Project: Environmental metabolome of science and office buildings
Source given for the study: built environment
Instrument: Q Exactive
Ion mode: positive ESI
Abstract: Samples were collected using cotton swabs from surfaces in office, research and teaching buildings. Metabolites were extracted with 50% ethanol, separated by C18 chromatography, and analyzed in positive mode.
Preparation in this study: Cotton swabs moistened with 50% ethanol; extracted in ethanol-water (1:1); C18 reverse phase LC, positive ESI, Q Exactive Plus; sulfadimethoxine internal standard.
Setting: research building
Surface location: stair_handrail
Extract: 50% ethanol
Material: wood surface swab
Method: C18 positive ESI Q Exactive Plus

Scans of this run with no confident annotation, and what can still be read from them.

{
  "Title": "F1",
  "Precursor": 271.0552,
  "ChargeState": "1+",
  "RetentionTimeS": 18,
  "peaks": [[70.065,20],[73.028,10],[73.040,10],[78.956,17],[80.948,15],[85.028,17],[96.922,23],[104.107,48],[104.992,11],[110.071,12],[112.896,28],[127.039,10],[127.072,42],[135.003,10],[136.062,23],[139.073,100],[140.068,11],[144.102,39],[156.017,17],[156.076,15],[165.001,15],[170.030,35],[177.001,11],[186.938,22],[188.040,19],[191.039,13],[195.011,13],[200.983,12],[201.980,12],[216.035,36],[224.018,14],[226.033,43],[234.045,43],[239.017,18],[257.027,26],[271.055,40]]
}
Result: Losses from the precursor: CH3NO to 226.033. By mass alone: 136.062 C5H6N5+, 127.039 C6H7O3+, 85.028 C4H5O2+, 73.040 C2H5N2O+, 73.028 C3H5O2+, 70.065 C4H8N+. Commonly read as 136.062 (protonated adenine), 70.065 (proline immonium), though other structures fit.

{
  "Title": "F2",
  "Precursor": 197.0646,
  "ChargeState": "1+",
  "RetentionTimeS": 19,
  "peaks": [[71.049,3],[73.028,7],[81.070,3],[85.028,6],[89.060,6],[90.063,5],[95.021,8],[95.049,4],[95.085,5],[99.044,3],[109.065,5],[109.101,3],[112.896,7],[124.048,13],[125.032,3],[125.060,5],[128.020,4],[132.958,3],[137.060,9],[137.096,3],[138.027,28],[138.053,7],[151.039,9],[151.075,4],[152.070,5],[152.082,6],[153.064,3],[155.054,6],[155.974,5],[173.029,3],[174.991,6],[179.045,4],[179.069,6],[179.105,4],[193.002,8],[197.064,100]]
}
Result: Losses from the precursor: C2H2O to 155.054. By mass alone: 137.096 C9H13O+, 137.060 C8H9O2+, 125.060 C7H9O2+, 109.101 C8H13+, 109.065 C7H9O+, 99.044 C5H7O2+, 95.085 C7H11+, 95.049 C6H7O+, 89.060 C4H9O2+, 85.028 C4H5O2+, 81.070 C6H9+, 73.028 C3H5O2+, 71.049 C4H7O+. Commonly read as 89.060 (polyethylene glycol unit), though other structures fit.

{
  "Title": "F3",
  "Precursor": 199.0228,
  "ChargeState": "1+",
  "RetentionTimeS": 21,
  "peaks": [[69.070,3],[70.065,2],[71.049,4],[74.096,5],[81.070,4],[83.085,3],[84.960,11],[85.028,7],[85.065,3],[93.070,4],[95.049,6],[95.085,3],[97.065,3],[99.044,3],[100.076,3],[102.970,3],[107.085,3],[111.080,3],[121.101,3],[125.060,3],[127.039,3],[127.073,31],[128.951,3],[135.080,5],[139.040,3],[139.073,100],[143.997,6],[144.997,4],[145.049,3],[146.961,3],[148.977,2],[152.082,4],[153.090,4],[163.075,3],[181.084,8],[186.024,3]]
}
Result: By mass alone: 95.049 C6H7O+, 85.028 C4H5O2+.

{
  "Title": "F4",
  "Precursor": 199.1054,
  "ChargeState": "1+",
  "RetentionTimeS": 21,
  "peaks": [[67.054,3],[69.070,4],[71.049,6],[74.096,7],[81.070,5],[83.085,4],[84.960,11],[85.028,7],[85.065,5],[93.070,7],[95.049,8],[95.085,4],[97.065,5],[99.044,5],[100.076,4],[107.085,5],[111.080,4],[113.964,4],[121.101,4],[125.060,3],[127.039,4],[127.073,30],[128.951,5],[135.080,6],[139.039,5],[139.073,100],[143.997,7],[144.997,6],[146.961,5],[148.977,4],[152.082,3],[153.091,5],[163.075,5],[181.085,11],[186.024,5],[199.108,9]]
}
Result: By mass alone: 74.096 C4H12N+, 71.049 C4H7O+.

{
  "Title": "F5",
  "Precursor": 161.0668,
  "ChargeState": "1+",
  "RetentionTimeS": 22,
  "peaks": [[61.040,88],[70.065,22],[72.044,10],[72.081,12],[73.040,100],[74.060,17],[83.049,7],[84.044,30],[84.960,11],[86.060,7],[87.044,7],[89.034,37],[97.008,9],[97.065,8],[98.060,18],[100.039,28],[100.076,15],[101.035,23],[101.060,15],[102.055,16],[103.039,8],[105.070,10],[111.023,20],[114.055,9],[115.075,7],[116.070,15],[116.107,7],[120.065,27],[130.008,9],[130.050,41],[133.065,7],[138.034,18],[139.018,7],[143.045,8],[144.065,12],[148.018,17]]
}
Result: Ion formula probably C4H9N4O3+.

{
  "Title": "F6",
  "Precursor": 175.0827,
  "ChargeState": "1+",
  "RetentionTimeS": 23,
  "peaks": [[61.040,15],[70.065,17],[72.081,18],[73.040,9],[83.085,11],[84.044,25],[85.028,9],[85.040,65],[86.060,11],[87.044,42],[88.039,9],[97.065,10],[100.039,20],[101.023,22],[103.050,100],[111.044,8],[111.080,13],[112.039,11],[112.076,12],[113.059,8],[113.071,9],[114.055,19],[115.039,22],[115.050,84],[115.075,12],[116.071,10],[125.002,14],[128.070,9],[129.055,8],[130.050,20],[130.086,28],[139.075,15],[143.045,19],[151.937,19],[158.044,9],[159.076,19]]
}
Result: Ranked ion formulas (unconfirmed): C5H11N4O3+ 0.52. Top candidate: [M+H]+ of C5H10N4O3. Under C5H11N4O3+: fragments: 115.050 C4H7N2O2+, 103.050 C3H7N2O2+, 100.039 C4H6NO2+, 88.039 C3H6NO2+, 86.060 C4H8NO+, 85.040 C3H5N2O+, 84.044 C4H6NO+, 73.040 C2H5N2O+, 72.081 C4H10N+, 70.065 C4H8N+.

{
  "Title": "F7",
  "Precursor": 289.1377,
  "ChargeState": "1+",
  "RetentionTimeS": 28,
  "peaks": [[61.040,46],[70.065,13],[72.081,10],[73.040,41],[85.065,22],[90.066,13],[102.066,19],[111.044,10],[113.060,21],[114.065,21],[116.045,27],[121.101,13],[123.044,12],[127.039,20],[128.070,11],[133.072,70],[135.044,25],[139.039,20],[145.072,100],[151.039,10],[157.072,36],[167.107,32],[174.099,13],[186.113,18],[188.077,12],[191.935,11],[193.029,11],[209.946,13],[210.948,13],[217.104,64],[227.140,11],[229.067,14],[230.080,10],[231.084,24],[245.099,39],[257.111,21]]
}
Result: Possibly a dimer of the ion at 145.072. Losses from the precursor: CH4O to 257.111. By mass alone: 139.039 C7H7O3+, 128.070 C6H10NO2+, 127.039 C6H7O3+, 123.044 C7H7O2+, 121.101 C9H13+, 113.060 C6H9O2+, 111.044 C6H7O2+, 102.066 C3H8N3O+, 85.065 C5H9O+, 73.040 C2H5N2O+, 72.081 C4H10N+, 70.065 C4H8N+.

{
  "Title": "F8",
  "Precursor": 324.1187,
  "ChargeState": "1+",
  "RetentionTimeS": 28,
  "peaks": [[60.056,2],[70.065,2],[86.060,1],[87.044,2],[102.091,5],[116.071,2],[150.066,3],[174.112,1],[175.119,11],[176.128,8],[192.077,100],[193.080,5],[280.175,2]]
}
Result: Ranked ion formulas (unconfirmed): C14H18N3O6+ 0.79. Top candidate: [M+H]+ of C14H17N3O6. Under C14H18N3O6+: main product ions: 192.077 C9H10N3O2+, 102.091 C5H12NO+. Losses from the precursor: C5H8O4 to 192.077.

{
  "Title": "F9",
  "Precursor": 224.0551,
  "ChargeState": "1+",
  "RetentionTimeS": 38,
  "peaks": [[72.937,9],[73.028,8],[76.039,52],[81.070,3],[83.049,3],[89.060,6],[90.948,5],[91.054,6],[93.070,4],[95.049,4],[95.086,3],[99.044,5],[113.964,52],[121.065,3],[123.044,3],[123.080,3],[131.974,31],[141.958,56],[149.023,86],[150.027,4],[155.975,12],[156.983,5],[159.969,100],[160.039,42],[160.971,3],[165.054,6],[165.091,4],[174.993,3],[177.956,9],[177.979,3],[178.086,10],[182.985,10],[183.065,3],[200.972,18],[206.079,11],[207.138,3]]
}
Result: Composition C10H10NO5+; not identified further. A better scan would help confirm this. Much of the strong signal is not assigned to this ion.

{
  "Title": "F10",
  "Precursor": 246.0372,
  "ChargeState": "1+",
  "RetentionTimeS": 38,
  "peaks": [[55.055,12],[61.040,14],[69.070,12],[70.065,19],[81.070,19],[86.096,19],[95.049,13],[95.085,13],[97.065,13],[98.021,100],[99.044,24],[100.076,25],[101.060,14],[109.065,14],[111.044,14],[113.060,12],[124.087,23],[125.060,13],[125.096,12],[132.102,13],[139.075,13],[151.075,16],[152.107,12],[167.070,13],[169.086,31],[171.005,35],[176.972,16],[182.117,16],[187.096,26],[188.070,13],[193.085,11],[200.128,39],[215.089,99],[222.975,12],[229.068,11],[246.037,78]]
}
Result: Composition C10H9NNaO5+; not identified further. Another ion of the same compound would help confirm this.

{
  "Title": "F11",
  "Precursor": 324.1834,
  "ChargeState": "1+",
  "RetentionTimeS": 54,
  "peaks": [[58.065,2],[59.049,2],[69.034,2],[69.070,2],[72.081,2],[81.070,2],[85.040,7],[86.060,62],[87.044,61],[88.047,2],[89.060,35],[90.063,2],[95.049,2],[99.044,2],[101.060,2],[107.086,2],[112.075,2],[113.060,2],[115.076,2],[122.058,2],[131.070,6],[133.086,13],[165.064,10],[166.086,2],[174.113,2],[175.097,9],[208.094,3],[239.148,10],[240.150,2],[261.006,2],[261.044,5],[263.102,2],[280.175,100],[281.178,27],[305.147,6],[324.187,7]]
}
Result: By mass alone: 133.086 C6H13O3+, 131.070 C6H11O3+, 89.060 C4H9O2+, 87.044 C4H7O2+, 86.060 C4H8NO+, 85.040 C3H5N2O+. Commonly read as 89.060 (polyethylene glycol unit), though other structures fit.

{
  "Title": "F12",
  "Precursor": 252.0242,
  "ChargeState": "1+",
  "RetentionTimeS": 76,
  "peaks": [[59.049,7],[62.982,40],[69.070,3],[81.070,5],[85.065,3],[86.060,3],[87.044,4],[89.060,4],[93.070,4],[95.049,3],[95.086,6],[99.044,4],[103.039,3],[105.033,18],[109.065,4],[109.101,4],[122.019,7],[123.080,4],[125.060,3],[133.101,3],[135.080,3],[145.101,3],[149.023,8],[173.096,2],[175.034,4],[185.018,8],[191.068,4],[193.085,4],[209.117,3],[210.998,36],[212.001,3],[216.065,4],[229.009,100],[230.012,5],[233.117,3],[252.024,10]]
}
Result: No confident match or formula.

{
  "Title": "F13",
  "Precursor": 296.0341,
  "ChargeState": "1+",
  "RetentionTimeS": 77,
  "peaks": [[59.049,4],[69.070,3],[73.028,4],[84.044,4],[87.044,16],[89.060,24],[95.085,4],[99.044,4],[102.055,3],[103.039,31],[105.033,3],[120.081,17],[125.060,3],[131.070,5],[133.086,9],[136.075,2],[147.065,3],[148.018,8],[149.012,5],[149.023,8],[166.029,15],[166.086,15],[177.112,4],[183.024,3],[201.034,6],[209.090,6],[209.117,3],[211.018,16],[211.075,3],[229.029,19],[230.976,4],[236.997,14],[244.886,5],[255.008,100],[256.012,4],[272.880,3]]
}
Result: By mass alone: 103.039 C4H7O3+, 89.060 C4H9O2+, 87.044 C4H7O2+. Commonly read as 89.060 (polyethylene glycol unit), though other structures fit.

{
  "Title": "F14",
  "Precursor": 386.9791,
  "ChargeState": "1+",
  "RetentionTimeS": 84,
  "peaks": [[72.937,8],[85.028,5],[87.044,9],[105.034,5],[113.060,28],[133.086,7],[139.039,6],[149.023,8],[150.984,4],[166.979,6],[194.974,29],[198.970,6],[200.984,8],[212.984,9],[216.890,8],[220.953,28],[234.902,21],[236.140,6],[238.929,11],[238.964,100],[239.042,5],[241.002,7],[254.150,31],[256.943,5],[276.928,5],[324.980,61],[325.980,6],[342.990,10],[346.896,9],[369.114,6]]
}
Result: By mass alone: 139.039 C7H7O3+, 133.086 C6H13O3+, 113.060 C6H9O2+, 87.044 C4H7O2+, 85.028 C4H5O2+.

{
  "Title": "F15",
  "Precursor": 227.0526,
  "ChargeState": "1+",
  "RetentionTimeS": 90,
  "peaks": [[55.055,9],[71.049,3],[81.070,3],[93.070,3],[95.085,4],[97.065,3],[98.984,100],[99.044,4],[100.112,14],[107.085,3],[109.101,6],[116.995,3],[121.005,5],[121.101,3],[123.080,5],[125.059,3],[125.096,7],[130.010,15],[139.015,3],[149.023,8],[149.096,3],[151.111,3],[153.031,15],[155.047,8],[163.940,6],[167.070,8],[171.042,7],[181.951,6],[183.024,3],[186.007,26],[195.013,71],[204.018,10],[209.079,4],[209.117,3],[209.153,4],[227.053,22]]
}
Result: Ion formula probably C8H12NaO6+. Another ion of the same compound would help confirm this. Much of the strong signal is not assigned to this ion.
